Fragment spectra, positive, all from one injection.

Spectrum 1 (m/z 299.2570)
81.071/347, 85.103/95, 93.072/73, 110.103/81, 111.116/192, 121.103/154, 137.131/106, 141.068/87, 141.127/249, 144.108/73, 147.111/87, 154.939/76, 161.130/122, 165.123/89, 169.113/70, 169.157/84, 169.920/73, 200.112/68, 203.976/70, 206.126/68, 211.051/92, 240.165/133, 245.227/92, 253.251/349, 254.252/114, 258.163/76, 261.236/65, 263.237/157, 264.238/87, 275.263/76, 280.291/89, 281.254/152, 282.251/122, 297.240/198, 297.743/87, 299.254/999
Mass differences fit 2 H2O to 263.237, CH2O2 to 253.251, 3 H2O to 245.227. Candidate ion formulas, none certain: C18H35O3+ (score 0.69, explains 47%). Assuming C18H35O3+: peaks explained: 263.237 C18H31O+, 253.251 C17H33O+, 245.227 C18H29+, 169.157 C11H21O+, 141.127 C9H17O+, 137.131 C10H17+, 111.116 C8H15+, 81.071 C6H9+. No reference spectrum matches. Elutes at 6.5 min.

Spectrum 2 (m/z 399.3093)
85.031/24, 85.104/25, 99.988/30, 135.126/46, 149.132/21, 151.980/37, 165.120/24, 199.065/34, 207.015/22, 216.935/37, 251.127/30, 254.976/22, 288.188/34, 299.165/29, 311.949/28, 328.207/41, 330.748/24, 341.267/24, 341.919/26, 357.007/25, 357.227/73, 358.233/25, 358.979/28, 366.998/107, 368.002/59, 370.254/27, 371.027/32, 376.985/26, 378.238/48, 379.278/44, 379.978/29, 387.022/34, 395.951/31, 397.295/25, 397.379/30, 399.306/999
Best ion formula, uncertain: C21H44NaO5+. Another ion of the same compound would help confirm this. Elutes at 6.6 min.

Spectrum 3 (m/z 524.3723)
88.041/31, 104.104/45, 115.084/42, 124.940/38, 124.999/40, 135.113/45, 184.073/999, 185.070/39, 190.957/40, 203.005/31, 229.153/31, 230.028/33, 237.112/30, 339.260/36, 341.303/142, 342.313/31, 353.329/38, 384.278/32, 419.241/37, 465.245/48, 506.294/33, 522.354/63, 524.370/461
Best ion formula, uncertain: C26H55NO7P+. Likely class: Glycerophospholipids. (p = 0.89). Elutes at 6.7 min.
Peaks:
  m/z 184.073 C5H15NO4P+
  m/z 341.303 C21H41O3+
  m/z 524.370 precursor

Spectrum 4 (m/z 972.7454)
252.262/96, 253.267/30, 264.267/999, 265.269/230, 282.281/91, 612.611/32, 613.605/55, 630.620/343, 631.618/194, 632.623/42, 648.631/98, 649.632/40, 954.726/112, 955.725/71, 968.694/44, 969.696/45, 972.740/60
Best ion formula, uncertain: C58H102NO10+. A better scan would help confirm this. (p = 0.70). Elutes at 6.8 min.
Peaks:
  m/z 264.267 C18H34N+
  m/z 282.281 C18H36NO+
  m/z 630.620 C42H80NO2+
  m/z 631.618 C46H79+
  m/z 648.631 C42H82NO3+
  m/z 955.725 C58H99O10+ loss of NH3
  m/z 972.740 precursor

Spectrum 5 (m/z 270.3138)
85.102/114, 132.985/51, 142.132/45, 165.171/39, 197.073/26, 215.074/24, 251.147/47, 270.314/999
Composition C18H40N+; not identified further. Elutes at 6.5 min.

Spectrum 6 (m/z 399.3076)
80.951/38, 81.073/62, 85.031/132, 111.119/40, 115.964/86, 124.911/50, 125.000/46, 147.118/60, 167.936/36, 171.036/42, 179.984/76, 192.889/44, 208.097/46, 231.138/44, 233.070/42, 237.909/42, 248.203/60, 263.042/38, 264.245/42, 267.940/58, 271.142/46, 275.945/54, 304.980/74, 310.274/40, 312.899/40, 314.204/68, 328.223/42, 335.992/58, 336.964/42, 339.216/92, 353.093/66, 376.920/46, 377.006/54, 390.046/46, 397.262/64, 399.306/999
Composition C21H44NaO5+; not identified further. Another ion of the same compound would help confirm this. Elutes at 6.6 min.

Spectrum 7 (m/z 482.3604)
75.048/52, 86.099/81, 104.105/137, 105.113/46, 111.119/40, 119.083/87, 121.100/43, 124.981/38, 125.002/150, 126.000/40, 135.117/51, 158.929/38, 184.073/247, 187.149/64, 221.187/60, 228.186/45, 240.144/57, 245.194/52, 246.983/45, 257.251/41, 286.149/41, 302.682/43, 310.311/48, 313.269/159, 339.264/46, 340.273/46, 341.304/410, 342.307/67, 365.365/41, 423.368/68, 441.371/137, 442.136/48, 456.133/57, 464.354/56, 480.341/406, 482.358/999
Composition C24H53NO6P+; not identified further. A better scan would help confirm this. Elutes at 6.5 min.

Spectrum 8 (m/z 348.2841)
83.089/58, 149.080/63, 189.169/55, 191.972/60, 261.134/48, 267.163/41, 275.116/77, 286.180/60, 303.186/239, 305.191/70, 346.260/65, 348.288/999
Best ion formula, uncertain: C22H38NO2+. A better scan would help confirm this. Elutes at 6.8 min.

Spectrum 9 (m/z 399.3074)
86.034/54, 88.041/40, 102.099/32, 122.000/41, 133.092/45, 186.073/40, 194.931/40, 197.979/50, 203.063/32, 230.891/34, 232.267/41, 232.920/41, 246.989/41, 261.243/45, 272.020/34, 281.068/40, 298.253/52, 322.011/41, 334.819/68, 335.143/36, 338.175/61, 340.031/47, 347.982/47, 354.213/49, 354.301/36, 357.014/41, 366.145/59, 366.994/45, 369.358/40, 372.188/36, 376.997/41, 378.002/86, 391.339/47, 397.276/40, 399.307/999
Best ion formula, uncertain: C21H44NaO5+. Another ion of the same compound would help confirm this. Elutes at 6.6 min.

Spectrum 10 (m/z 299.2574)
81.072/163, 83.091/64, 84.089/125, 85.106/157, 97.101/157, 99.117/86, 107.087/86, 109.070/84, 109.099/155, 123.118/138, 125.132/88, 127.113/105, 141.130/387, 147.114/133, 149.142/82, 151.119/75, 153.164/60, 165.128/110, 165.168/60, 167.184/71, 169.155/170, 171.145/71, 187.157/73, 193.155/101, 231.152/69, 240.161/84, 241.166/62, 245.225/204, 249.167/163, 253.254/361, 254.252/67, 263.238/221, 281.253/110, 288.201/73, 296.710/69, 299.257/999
Best ion formula, uncertain: C18H35O3+. Elutes at 6.5 min.

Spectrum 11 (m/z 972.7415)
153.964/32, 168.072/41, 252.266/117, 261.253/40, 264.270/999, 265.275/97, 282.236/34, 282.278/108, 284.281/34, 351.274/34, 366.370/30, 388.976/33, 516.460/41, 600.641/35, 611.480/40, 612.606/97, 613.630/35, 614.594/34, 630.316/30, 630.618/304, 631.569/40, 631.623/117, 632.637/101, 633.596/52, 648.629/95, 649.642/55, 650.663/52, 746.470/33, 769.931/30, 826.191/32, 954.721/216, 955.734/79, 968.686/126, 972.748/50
Probably Hex2Cer 42:2;O2, C54H101NO13, as [M+H]+. A better scan would help confirm this. (p = 0.82). Elutes at 6.6 min.
Peaks:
  m/z 252.266 C17H34N+
  m/z 264.270 C18H34N+
  m/z 282.278 C18H36NO+
  m/z 611.480 C32H67O10+
  m/z 612.606 C42H78NO+
  m/z 630.618 C42H80NO2+
  m/z 631.569 C41H75O4+
  m/z 632.637 C42H82NO2+
  m/z 648.629 C42H82NO3+
  m/z 650.663 C46H84N+
  m/z 954.721 C54H100NO12+ loss of H2O

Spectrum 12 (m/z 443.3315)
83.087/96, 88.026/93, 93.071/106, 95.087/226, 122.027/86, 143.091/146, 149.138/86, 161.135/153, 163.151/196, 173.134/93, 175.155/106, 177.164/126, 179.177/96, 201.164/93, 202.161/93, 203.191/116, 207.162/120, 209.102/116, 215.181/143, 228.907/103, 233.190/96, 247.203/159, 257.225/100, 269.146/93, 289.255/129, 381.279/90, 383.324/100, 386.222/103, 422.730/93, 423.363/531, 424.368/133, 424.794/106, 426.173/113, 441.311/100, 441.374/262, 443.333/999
Best ion formula, uncertain: C23H48NaO6+. Another ion of the same compound would help confirm this. Some main peaks are unassigned, so the spectrum may be mixed. Elutes at 6.5 min.

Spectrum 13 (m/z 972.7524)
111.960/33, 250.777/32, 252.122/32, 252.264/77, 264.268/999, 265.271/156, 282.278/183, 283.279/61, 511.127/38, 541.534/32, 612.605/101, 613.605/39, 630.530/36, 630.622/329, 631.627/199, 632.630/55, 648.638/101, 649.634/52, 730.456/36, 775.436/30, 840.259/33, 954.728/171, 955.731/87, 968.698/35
Best ion formula, uncertain: C58H102NO10+. A better scan would help confirm this. (p = 0.68). Elutes at 6.7 min.
Peaks:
  m/z 264.268 C18H34N+
  m/z 282.278 C18H36NO+
  m/z 612.605 C42H78NO+
  m/z 630.622 C42H80NO2+
  m/z 648.638 C46H82N+
  m/z 649.634 C46H81O+
  m/z 955.731 C58H99O10+ loss of NH3

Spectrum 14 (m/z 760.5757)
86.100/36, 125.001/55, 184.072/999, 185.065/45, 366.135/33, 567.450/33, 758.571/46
Probably PC 34:1, C42H82NO8P, as [M+H]+. (p = 0.89). Elutes at 6.8 min.
Peaks:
  m/z 125.001 C2H6O4P+
  m/z 184.072 C5H15NO4P+

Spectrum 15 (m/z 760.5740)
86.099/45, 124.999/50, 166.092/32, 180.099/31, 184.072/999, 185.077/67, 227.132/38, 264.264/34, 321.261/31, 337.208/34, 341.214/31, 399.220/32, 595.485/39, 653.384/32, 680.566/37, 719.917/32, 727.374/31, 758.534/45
C42H83NO8P+; most likely C42H82NO8P as [M+H]+. No structure assigned. Likely class: Glycerophospholipids. A better scan would help confirm this. (p = 0.76). Elutes at 6.5 min.
Peaks:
  m/z 124.999 C2H6O4P+
  m/z 184.072 C5H15NO4P+

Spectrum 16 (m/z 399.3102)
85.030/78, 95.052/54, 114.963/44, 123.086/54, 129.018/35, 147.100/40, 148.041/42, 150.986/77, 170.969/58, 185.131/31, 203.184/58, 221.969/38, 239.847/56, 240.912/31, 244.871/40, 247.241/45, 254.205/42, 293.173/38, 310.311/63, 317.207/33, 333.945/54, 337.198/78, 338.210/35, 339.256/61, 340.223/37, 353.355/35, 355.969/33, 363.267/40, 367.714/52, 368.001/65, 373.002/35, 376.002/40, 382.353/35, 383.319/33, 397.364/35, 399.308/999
Best ion formula, uncertain: C21H44NaO5+. Another ion of the same compound would help confirm this. Elutes at 6.6 min.

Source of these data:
Species: Homo sapiens
MS platform: impact
Study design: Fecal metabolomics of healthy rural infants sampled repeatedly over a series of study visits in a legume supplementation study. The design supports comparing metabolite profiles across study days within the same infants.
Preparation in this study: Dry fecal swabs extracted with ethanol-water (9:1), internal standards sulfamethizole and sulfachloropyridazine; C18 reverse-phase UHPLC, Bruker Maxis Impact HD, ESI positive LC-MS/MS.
Extract: ethanol-water (9:1)
Clinical group: healthy
Time: day 18
Material: feces
Method: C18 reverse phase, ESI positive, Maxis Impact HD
Study: Malawi Legume Study
